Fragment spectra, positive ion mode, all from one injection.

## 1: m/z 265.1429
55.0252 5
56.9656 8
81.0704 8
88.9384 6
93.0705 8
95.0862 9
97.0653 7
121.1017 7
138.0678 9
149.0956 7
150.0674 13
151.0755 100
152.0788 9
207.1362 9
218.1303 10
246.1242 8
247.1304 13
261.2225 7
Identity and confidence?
Likely formula C15H20O4 ([M+H]+, ion C15H21O4+). tR 4.2 min.
Structure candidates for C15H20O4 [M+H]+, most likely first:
38% Gamma-CEHC, Cc1c(O)cc2c(c1C)OC(C)(CCC(=O)O)CC2
17% Cc1cc(O)c(C)c2c1OC(C)(CCC(=O)O)CC2
5% Cc1cc2c(c(C)c1O)CCC(C)(CCC(=O)O)O2
40% other

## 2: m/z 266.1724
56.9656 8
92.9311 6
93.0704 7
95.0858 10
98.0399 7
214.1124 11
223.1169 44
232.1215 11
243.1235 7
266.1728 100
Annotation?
Ion formula C13H25NNaO3+; adduct and structure open. This ion alone may not settle the call. tR 4.3 min.

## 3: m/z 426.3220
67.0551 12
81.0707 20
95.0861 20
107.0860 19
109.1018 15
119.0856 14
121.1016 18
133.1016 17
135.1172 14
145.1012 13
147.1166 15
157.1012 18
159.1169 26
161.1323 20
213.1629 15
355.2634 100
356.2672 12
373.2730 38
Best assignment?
Main product ions: 355.2634 C24H35O2+, 159.1169 C12H15+. Tentatively cholic acid, CC(CCC(=O)O)C1CCC2C3C(O)CC4CC(O)CCC4(C)C3CC(O)C12C (C24H40O5, [M+NH4]+). Class: Steroids and steroid derivatives. tR 4.3 min.
Structure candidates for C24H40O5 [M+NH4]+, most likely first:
54% cholic acid, CC(CCC(=O)O)C1CCC2C3C(O)CC4CC(O)CCC4(C)C3CC(O)C12C
7% Muricholic acid, CC(CCC(=O)O)C1CCC2C3C(O)C(O)C4CC(O)CCC4(C)C3CCC12C
39% other

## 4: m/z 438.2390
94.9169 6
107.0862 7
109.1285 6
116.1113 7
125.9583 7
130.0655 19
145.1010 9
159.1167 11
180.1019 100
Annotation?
Fragments: 180.1019 C10H14NO2+, 159.1167 C12H15+, 130.0655 C9H8N+. Tentative composition C25H32N3O4+. tR 4.4 min.

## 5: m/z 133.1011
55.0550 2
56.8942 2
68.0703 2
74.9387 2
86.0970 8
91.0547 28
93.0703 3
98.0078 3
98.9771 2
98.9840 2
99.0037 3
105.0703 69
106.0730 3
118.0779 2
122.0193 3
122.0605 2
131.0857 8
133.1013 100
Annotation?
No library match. Formula: undetermined. Losses from the precursor: C2H4 to 105.0703, C3H6 to 91.0547. Fragments with one fitting formula: 131.0857 C10H11+, 105.0703 C8H9+, 91.0547 C7H7+. Possible markers: 91.0547 (benzyl or tropylium). tR 4.5 min.

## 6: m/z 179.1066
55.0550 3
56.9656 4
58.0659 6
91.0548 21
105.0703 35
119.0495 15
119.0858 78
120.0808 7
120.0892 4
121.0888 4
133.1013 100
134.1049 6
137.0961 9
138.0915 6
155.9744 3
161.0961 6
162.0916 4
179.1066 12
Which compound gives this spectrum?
Fragments: 137.0961 C9H13O+, 133.1013 C10H13+, 119.0858 C9H11+, 119.0495 C8H7O+, 105.0703 C8H9+, 91.0548 C7H7+. Likely formula C11H14O2 ([M+H]+, ion C11H15O2+). tR 4.5 min.

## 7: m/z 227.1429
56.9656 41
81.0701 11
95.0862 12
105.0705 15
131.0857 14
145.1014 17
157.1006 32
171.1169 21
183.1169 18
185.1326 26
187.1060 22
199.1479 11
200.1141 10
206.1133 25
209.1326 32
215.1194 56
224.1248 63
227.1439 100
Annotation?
Ion formula C16H19O+; adduct and structure open. tR 4.6 min.

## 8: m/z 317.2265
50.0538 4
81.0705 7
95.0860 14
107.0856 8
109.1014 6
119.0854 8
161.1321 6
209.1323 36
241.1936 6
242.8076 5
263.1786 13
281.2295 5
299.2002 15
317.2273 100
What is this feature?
Tentative composition C24H29+. A better scan would help confirm this. tR 4.6 min.

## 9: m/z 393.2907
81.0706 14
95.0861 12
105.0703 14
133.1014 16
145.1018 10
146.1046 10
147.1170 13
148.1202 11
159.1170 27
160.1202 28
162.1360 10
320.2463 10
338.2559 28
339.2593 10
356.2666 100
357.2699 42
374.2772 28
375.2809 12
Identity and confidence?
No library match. Formula: undetermined. Fragments with one fitting formula: 159.1170 C12H15+, 147.1170 C11H15+, 133.1014 C10H13+, 105.0703 C8H9+, 81.0706 C6H9+. tR 4.7 min.

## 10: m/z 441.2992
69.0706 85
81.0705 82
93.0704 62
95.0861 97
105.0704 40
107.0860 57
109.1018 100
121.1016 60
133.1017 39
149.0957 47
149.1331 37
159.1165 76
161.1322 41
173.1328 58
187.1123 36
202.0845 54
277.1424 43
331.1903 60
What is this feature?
Main product ions: 109.1018 C8H13+, 95.0861 C7H11+. Tentative composition C28H41O4+. tR 4.8 min.

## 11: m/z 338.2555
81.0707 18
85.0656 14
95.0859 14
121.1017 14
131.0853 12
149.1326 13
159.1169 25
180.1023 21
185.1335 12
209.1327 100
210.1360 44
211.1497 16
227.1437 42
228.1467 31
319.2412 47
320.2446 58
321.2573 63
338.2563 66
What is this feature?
Tentative composition C24H33O+. The selected precursor is its M+1 isotope peak. tR 5.0 min.

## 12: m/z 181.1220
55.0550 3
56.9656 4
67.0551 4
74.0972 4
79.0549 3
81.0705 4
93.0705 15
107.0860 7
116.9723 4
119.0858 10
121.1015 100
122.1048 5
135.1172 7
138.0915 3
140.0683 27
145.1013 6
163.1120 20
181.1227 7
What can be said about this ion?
Assigned ions: 163.1120 C11H15O+, 121.1015 C9H13+, 119.0858 C9H11+, 93.0705 C7H9+. Likely formula C11H16O2 ([M+H]+, ion C11H17O2+). tR 5.3 min.

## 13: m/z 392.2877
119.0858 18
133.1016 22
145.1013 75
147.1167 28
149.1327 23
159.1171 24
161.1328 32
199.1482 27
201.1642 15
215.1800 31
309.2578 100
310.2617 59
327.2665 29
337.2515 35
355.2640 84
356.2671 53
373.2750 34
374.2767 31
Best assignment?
[M+H]+ of C24H38O4; probably 12-Ketolithocholic acid, CC(CCC(=O)O)C1CCC2C3CCC4CC(O)CCC4(C)C3CC(=O)C12C or a near isomer. Class: Steroids and steroid derivatives. The selected precursor is its M+1 isotope peak. tR 5.5 min.

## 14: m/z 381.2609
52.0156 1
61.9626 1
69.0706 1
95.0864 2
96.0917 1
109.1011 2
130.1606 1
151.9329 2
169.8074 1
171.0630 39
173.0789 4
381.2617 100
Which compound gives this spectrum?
Fragment formulas: 173.0789 C6H14NaO4+, 171.0630 C6H12NaO4+. Tentative composition C20H38NaO5+. tR 5.6 min.

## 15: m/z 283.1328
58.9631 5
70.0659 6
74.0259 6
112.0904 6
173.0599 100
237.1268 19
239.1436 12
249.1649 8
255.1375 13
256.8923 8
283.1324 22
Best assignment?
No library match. Formula candidates: C18H19O3+ 0.82. If C18H19O3+: peaks explained: 239.1436 C17H19O+, 173.0599 C11H9O2+. Losses from the precursor: CO to 255.1375, CO2 to 239.1436, CH2O2 to 237.1268. tR 5.6 min.

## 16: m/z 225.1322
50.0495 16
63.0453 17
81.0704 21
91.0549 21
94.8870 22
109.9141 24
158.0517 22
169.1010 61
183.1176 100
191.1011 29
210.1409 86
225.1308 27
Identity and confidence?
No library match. Formula: undetermined. Fragments with one fitting formula: 91.0549 C7H7+, 81.0704 C6H9+. Possible markers: 91.0549 (benzyl or tropylium). tR 5.8 min.

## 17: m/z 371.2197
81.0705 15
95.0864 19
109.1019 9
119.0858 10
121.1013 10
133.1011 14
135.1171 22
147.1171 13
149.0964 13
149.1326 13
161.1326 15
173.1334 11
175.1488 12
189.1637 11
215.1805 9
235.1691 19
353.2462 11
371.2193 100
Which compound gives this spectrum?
Fragment formulas: 235.1691 C15H23O2+, 135.1171 C10H15+, 95.0864 C7H11+, 81.0705 C6H9+. Likely formula C21H32O4 ([M+Na]+, ion C21H32NaO4+). tR 6.1 min.
Structure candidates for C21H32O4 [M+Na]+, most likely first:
45% Alfadolone, CC12CC(=O)C3C(CCC4CC(O)CCC43C)C1CCC2C(=O)CO
4% 17alpha,21-Dihydroxypregnenolone, CC12CCC(O)CC1=CCC1C2CCC2(C)C1CCC2(O)C(=O)CO
51% other

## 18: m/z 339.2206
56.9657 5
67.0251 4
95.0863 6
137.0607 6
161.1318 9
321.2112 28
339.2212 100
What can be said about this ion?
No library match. Formula: undetermined. Losses from the precursor: H2O to 321.2112. Fragments with one fitting formula: 95.0863 C7H11+. tR 7.0 min.

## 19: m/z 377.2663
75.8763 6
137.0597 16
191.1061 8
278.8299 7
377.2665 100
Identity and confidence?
Fragment formulas: 191.1061 C12H15O2+, 137.0597 C8H9O2+. Tentative composition C21H38NaO4+. tR 7.4 min.

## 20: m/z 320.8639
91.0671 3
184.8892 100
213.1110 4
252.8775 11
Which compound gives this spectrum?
Likely inorganic or metal-containing ion. tR 11.8 min.

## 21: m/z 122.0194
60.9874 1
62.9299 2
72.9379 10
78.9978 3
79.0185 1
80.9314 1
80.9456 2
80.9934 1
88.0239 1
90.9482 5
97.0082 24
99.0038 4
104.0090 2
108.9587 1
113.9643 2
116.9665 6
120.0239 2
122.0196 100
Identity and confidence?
Likely inorganic or metal-containing ion. A better scan would help confirm this. tR 12.3 min.

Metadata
Source: Rattus norvegicus
MS platform: Q Exactive
Preparation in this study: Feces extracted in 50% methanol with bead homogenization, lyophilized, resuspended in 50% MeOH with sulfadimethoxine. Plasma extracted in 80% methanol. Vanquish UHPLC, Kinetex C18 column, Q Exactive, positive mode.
Time: time point 4
Extract: methanol-water methanol-water (1:1)
Latitude and longitude as deposited: 42.06 N, 87.67 W
Method: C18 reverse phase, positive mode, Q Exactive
Strain: Sprague Dawley
Sleep: sleep deprivation
Treatment: control diet
Material: feces
Project: ONR Primary - Stool and Plasma
